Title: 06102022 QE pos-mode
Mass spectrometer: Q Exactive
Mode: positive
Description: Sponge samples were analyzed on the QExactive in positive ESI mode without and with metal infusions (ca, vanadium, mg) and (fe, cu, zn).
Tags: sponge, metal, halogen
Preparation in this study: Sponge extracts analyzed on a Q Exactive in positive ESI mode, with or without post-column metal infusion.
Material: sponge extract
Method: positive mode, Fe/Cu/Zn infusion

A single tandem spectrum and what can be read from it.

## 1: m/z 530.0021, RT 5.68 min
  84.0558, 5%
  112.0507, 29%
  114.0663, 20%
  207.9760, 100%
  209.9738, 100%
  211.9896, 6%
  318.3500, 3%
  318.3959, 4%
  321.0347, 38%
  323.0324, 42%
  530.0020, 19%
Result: Low-mass fragments fit 114.0663 C4H8N3O+, 112.0507 C4H6N3O+, 84.0558 C3H6N3+. Formula: undetermined. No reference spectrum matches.
